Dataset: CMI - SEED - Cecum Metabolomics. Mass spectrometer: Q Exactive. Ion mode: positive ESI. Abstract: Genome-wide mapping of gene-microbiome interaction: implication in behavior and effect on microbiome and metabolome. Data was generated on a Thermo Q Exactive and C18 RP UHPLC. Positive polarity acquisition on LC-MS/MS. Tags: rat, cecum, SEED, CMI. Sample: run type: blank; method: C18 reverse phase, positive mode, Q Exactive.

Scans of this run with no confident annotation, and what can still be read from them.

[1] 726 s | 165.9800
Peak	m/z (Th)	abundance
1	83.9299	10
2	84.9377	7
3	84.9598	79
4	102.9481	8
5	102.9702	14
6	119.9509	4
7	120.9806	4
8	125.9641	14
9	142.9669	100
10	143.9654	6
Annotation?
Reads as inorganic or metal-containing ion.

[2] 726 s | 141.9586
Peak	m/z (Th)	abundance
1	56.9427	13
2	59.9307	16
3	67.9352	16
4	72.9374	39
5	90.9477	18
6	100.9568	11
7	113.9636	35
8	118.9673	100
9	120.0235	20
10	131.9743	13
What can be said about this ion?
Reads as inorganic or metal-containing ion.

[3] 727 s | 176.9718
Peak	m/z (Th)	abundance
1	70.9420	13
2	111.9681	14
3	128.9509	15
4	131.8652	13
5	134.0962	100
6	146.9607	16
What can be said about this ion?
Reads as inorganic or metal-containing ion. A better scan would help confirm this.

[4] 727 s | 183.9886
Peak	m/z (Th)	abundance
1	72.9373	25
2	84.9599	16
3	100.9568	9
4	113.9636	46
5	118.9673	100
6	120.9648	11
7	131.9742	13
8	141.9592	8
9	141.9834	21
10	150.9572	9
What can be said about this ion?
Reads as inorganic or metal-containing ion.

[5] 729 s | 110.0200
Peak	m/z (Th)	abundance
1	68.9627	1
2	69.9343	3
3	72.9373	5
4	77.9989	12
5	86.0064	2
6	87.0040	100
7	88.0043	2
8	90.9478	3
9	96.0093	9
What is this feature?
Probably not a sample metabolite as such: magnesium adduct ion, MgC2H4N3O+. A better scan would help confirm this.

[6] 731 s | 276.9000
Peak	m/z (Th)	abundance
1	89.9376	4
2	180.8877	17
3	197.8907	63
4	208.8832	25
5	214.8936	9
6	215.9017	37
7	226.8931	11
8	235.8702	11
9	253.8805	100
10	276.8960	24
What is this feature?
Reads as inorganic or metal-containing ion.

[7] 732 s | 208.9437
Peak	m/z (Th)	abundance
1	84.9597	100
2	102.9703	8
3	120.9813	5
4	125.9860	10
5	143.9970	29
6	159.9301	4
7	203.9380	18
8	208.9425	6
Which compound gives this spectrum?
Reads as inorganic or metal-containing ion.

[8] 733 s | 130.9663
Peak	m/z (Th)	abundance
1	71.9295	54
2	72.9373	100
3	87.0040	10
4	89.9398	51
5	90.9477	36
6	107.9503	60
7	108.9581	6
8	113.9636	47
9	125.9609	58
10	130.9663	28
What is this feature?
Reads as inorganic or metal-containing ion.

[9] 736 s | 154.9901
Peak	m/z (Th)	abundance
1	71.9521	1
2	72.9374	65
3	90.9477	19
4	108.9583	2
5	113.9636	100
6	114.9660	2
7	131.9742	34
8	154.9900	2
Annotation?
Reads as inorganic or metal-containing ion.

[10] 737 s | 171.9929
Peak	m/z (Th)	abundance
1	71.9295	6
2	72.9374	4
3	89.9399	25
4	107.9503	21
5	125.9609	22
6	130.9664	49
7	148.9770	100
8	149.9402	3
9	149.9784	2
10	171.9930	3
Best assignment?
Reads as inorganic or metal-containing ion.

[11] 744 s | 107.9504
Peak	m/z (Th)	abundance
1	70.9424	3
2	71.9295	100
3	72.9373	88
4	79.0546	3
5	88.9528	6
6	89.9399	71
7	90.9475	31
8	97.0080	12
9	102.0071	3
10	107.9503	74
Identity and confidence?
Reads as inorganic or metal-containing ion.

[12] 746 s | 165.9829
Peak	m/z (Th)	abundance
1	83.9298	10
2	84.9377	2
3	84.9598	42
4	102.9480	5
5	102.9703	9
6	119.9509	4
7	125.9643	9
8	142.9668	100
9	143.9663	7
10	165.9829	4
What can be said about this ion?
Reads as inorganic or metal-containing ion.

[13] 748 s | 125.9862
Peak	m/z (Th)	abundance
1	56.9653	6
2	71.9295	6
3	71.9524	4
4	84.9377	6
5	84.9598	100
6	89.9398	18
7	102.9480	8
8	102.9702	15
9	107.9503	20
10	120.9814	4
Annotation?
Reads as inorganic or metal-containing ion.
